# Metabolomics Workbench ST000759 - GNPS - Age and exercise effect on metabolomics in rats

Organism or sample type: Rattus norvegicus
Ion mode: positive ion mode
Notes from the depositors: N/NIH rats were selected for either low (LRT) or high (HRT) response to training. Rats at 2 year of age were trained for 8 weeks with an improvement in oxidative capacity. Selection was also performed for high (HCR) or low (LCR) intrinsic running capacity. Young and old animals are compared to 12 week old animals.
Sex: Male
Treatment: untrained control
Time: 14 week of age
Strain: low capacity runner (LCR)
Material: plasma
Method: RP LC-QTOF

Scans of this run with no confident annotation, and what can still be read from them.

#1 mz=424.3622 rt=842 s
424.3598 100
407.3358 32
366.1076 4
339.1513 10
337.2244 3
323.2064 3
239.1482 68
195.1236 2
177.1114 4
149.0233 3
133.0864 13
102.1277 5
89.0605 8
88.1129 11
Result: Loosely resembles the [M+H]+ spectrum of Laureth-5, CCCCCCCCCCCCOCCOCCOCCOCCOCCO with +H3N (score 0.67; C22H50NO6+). Small ions: 133.0864 C6H13O3+, 102.1277 C6H16N+, 89.0605 C4H9O2+, 88.1129 C5H14N+. Often a marker: 133.0864 (polyethylene glycol unit); isomers are possible.

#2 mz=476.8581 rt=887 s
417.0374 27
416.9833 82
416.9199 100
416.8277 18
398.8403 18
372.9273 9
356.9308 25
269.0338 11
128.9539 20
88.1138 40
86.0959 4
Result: Reads as inorganic or metal-containing ion.

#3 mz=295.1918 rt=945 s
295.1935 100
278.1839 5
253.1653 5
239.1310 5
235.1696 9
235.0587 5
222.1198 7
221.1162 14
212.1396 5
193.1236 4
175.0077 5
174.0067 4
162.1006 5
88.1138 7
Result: Neutral losses: C4H8 to 239.1310.

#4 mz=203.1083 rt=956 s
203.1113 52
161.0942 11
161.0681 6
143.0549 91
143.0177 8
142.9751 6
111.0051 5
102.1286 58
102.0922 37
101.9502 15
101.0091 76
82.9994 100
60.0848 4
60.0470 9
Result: Unknown.

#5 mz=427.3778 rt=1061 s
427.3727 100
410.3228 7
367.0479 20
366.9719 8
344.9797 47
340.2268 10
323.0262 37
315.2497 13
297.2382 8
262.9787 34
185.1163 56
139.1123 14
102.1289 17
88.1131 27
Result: Small ions: 139.1123 C9H15O+.

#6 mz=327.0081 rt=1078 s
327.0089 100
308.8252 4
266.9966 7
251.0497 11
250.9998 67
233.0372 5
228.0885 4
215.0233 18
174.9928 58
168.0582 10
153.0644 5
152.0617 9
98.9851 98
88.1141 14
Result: Likely formula C9H18Cl3O4P ([M+H]+, ion C9H19Cl3O4P+).
